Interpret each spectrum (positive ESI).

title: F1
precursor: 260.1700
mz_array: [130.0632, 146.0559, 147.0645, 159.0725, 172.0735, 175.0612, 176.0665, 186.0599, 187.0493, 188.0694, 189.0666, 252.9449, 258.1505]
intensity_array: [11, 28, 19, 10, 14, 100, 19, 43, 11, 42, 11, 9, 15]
Reads as calcium adduct ion (CaC15H26N+). This scan alone may not settle the call. RT 345 s.

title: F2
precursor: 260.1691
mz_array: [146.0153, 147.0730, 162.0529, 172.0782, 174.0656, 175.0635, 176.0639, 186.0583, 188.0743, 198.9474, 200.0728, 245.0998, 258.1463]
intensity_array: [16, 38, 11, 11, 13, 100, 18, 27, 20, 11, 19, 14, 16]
Reads as calcium adduct ion (CaC15H26N+). This scan alone may not settle the call. RT 332 s.

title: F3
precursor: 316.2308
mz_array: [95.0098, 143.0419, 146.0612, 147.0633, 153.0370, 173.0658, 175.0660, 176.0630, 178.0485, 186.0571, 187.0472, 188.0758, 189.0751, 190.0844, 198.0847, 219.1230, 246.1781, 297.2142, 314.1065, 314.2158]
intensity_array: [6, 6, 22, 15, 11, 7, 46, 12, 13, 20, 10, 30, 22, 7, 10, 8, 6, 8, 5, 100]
Reads as calcium adduct ion (CaC17H35NNa+). RT 335 s.

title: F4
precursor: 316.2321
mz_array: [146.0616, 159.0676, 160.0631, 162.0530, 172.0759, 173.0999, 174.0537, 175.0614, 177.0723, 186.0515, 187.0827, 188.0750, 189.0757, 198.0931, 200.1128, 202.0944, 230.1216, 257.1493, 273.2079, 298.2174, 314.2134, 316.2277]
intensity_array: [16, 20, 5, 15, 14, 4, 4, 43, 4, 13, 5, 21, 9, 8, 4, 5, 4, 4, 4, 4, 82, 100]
Ion C20H30NO2+, likely [M+H]+ of C20H29NO2; structure open. RT 326 s.

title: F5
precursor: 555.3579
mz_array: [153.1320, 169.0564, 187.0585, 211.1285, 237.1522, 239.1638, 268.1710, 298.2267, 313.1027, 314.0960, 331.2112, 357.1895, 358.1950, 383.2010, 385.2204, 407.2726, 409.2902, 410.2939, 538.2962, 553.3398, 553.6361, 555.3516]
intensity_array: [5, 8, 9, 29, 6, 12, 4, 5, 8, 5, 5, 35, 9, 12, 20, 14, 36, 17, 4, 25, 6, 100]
Tentatively CCCCCCCCCC(CC(=O)O)OC(=O)CC(CCCCCCC)OC1OC(C)C(O)C(O)C1O or a related isomer (C28H52O9, [M+Na]+). This scan alone may not settle the call. RT 338 s.
Candidates for C28H52O9 [M+Na]+, with the chance of each: 0.34 CCCCCCCCCC(CC(=O)O)OC(=O)CC(CCCCCCC)OC1OC(C)C(O)C(O)C1O; 0.11 CCCCCCCCCC(CC(=O)OC(CCCCCCC)CC(=O)O)OC1OC(C)C(O)C(O)C1O; 0.55 something else
Assigned peaks: 211.1285 C10H20NaO3+; 383.2010 C18H32NaO7+; 407.2726 C22H40NaO5+; 409.2902 C22H42NaO5+; 555.3516 C28H52NaO9+ (precursor)

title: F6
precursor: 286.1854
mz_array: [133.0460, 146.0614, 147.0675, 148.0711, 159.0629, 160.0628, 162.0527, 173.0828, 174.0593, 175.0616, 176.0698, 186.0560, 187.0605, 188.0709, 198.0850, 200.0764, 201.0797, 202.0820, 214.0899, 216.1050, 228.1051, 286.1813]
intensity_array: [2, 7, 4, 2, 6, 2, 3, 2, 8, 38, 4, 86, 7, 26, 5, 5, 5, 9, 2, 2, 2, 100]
Reads as calcium adduct ion (CaC17H28N+). RT 343 s.

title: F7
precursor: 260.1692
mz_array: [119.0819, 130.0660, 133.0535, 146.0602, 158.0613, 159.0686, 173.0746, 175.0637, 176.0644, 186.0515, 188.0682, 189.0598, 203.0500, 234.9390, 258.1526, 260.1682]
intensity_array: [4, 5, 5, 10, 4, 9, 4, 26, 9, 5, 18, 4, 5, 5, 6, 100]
Reads as calcium adduct ion (CaC15H26N+). RT 341 s.

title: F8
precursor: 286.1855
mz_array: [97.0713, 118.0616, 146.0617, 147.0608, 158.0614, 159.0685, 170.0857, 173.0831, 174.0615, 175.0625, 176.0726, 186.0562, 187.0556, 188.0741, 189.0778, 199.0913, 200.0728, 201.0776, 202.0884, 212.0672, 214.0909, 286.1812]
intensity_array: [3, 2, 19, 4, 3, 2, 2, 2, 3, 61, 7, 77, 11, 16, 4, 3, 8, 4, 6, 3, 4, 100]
Reads as calcium adduct ion (CaC17H28N+). RT 328 s.

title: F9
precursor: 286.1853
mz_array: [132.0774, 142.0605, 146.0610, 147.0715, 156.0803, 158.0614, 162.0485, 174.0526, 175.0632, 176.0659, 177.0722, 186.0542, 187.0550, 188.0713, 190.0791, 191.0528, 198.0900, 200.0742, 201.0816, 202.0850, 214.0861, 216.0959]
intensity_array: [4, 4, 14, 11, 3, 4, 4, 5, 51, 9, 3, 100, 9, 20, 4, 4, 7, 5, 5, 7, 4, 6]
Reads as calcium adduct ion (CaC15H29NNa+). RT 339 s.

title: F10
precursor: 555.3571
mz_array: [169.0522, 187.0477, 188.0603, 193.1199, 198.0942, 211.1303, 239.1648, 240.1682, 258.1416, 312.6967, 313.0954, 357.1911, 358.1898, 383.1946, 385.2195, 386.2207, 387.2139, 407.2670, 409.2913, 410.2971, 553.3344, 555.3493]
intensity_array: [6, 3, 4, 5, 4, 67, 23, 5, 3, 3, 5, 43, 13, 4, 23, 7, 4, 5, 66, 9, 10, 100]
Tentatively CCCCCCCCCC(CC(=O)O)OC(=O)CC(CCCCCCC)OC1OC(C)C(O)C(O)C1O or a related isomer (C28H52O9, [M+Na]+). Class: Fatty Acyls. RT 340 s.
Candidates for C28H52O9 [M+Na]+, with the chance of each: 0.40 CCCCCCCCCC(CC(=O)O)OC(=O)CC(CCCCCCC)OC1OC(C)C(O)C(O)C1O; 0.15 CCCCCCCCCC(CC(=O)OC(CCCCCCC)CC(=O)O)OC1OC(C)C(O)C(O)C1O; 0.45 something else
Assigned peaks: 193.1199 C10H18NaO2+; 239.1648 C14H23O3+; 407.2670 C20H39O8+; 409.2913 C22H42NaO5+; 555.3493 C28H52NaO9+ (precursor)

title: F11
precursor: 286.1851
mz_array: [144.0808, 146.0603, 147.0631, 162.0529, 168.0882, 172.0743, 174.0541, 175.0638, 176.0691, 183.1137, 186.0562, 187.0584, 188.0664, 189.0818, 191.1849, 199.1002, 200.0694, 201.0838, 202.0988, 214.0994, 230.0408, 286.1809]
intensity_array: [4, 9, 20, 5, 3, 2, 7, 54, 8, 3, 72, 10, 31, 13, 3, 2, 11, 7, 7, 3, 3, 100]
Reads as calcium adduct ion (CaC15H29NNa+). RT 340 s.

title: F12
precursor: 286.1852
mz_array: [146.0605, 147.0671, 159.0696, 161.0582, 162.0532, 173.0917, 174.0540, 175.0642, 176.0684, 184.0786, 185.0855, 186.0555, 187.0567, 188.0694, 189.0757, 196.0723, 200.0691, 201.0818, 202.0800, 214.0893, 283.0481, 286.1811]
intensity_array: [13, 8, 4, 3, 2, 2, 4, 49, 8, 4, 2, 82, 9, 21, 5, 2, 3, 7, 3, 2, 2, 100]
Reads as calcium adduct ion (CaC15H29NNa+). RT 330 s.

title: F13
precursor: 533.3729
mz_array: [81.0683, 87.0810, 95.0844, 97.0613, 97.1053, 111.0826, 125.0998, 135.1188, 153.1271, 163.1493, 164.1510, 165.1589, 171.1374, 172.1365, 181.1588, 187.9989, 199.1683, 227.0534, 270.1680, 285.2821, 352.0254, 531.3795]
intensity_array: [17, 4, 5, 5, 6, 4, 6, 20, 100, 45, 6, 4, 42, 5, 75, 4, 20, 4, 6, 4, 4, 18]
Tentatively CCCCCCCCCC(CC(=O)OC(CCCCCCC)CC(=O)O)OC1OC(C)C(O)C(O)C1O or a related isomer (C28H52O9, [M+H]+). Class: Fatty Acyls. RT 343 s.
Candidates for C28H52O9 [M+H]+, with the chance of each: 0.26 CCCCCCCCCC(CC(=O)OC(CCCCCCC)CC(=O)O)OC1OC(C)C(O)C(O)C1O; 0.18 CCCCCCCCCC(CC(=O)O)OC(=O)CC(CCCCCCC)OC1OC(C)C(O)C(O)C1O; 0.56 something else
Assigned peaks: 81.0683 C6H9+; 87.0810 C5H11O+; 95.0844 C7H11+; 153.1271 C10H17O+; 163.1493 C12H19+; 171.1374 C10H19O2+; 181.1588 C12H21O+; 199.1683 C12H23O2+; 227.0534 C10H11O6+; 285.2821 C18H37O2+

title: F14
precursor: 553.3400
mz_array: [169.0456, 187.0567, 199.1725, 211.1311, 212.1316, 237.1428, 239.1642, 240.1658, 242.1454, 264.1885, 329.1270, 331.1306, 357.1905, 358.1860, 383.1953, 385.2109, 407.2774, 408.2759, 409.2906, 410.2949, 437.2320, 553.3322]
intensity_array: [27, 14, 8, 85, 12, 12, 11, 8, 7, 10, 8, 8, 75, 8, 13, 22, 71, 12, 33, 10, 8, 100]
Ion C28H50NaO9+, likely [M+Na]+ of C28H50O9; structure open. Class: Fatty Acyls. This scan alone may not settle the call. RT 330 s.
Candidates for C28H50O9 [M+Na]+, with the chance of each: 0.16 CCCCCCC=CCC(CC(=O)OC(CCCCCCC)CC(=O)O)OC1OC(C)C(O)C(O)C1O; 0.05 CCCCCCCC=CC(CC(=O)O)OC(=O)CC(CCCCCCC)OC1OC(C)C(O)C(O)C1O (in silico); 0.79 something else
Assigned peaks: 169.0456 C6H10NaO4+; 187.0567 C6H12NaO5+; 407.2774 C22H40NaO5+; 553.3322 C28H50NaO9+ (precursor)

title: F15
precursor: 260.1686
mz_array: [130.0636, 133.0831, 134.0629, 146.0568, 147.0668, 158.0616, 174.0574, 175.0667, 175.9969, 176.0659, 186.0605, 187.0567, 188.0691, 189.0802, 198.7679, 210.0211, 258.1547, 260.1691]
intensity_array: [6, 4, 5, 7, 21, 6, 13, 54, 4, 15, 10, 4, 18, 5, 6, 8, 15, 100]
Reads as calcium adduct ion (CaC15H26N+). This scan alone may not settle the call. RT 330 s.

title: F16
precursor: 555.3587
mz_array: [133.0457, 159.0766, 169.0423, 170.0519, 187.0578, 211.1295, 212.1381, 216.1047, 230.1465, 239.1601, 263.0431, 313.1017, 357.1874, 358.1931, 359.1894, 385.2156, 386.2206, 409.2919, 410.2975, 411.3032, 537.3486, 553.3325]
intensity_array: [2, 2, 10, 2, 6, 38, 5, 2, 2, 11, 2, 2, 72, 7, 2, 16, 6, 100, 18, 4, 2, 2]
Tentatively CCCCCCCCCC(CC(=O)O)OC(=O)CC(CCCCCCC)OC1OC(C)C(O)C(O)C1O or a related isomer (C28H52O9, [M+Na]+). Class: Fatty Acyls. RT 349 s.
Candidates for C28H52O9 [M+Na]+, with the chance of each: 0.40 CCCCCCCCCC(CC(=O)O)OC(=O)CC(CCCCCCC)OC1OC(C)C(O)C(O)C1O; 0.15 CCCCCCCCCC(CC(=O)OC(CCCCCCC)CC(=O)O)OC1OC(C)C(O)C(O)C1O; 0.45 something else
Assigned peaks: 211.1295 C10H20NaO3+; 239.1601 C12H24NaO3+; 385.2156 C18H34NaO7+; 409.2919 C22H42NaO5+

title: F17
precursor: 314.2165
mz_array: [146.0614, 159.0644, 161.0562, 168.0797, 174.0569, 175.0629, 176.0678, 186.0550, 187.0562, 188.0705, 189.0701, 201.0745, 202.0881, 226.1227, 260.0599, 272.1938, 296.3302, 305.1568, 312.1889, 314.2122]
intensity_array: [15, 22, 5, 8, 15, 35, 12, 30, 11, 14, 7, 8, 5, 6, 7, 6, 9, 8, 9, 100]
Likely metal adduct ion. This scan alone may not settle the call. RT 343 s.

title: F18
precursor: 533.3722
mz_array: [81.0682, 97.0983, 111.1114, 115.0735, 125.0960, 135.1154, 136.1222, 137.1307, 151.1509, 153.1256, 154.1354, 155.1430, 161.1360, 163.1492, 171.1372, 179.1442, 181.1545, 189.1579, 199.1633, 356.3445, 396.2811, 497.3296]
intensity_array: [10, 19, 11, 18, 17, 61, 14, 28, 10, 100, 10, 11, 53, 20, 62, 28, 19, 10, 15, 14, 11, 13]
Ion formula probably C28H53O9+. RT 327 s.
Candidates for C28H52O9 [M+H]+, with the chance of each: 0.22 CCCCCCCCCC(CC(=O)OC(CCCCCCC)CC(=O)O)OC1OC(C)C(O)C(O)C1O; 0.21 CCCCCCCCCC(CC(=O)O)OC(=O)CC(CCCCCCC)OC1OC(C)C(O)C(O)C1O; 0.57 something else
Assigned peaks: 81.0682 C6H9+; 115.0735 C6H11O2+; 125.0960 C8H13O+; 135.1154 C10H15+; 137.1307 C10H17+; 153.1256 C10H17O+; 155.1430 C10H19O+; 163.1492 C12H19+; 171.1372 C10H19O2+; 179.1442 C12H19O+

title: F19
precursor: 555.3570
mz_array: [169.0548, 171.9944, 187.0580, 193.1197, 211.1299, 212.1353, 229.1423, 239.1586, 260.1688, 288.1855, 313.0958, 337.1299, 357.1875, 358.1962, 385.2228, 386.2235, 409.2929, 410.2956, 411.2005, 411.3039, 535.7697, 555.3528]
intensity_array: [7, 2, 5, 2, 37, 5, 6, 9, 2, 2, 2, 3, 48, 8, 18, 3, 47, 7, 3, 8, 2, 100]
Tentatively CCCCCCCCCC(CC(=O)O)OC(=O)CC(CCCCCCC)OC1OC(C)C(O)C(O)C1O or a related isomer (C28H52O9, [M+Na]+). Class: Fatty Acyls. RT 342 s.
Candidates for C28H52O9 [M+Na]+, with the chance of each: 0.41 CCCCCCCCCC(CC(=O)O)OC(=O)CC(CCCCCCC)OC1OC(C)C(O)C(O)C1O; 0.14 CCCCCCCCCC(CC(=O)OC(CCCCCCC)CC(=O)O)OC1OC(C)C(O)C(O)C1O; 0.45 something else
Assigned peaks: 193.1197 C10H18NaO2+; 211.1299 C10H20NaO3+; 409.2929 C22H42NaO5+; 411.2005 C19H32NaO8+; 411.3039 C22H44NaO5+; 555.3528 C28H52NaO9+ (precursor)

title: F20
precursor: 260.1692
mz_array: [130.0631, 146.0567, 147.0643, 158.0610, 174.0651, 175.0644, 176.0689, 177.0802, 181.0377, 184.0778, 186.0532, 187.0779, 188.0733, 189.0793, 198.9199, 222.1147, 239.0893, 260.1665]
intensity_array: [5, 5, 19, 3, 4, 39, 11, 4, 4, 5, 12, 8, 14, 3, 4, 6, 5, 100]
Ion C16H22NO2+, likely [M+H]+ of C16H21NO2; structure open. RT 334 s.

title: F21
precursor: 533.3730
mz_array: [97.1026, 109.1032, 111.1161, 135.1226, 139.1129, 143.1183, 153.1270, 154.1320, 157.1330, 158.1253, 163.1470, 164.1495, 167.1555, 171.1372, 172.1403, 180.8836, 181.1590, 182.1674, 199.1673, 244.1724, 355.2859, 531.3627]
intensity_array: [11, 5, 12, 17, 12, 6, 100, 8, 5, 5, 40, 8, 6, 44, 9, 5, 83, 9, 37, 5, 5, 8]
Tentatively CCCCCCCCCC(CC(=O)OC(CCCCCCC)CC(=O)O)OC1OC(C)C(O)C(O)C1O or a related isomer (C28H52O9, [M+H]+). Class: Fatty Acyls. RT 345 s.
Candidates for C28H52O9 [M+H]+, with the chance of each: 0.26 CCCCCCCCCC(CC(=O)OC(CCCCCCC)CC(=O)O)OC1OC(C)C(O)C(O)C1O; 0.18 CCCCCCCCCC(CC(=O)O)OC(=O)CC(CCCCCCC)OC1OC(C)C(O)C(O)C1O; 0.56 something else
Assigned peaks: 97.1026 C7H13+; 111.1161 C8H15+; 139.1129 C9H15O+; 153.1270 C10H17O+; 163.1470 C12H19+; 171.1372 C10H19O2+; 181.1590 C12H21O+; 199.1673 C12H23O2+; 355.2859 C21H39O4+

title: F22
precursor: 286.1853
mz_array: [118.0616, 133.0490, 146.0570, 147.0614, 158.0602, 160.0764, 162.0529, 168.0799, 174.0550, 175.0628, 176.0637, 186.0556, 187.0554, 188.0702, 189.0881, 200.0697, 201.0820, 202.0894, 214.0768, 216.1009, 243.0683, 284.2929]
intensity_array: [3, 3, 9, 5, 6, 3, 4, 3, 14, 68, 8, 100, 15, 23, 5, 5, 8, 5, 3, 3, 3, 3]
Reads as calcium adduct ion (CaC15H29NNa+). RT 332 s.

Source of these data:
Source: Pseudomonas aeruginosa
Instrument: microTOF LC
Genotype: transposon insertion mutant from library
Strain: PA14
Extract: ethyl acetate/methanol
Dataset: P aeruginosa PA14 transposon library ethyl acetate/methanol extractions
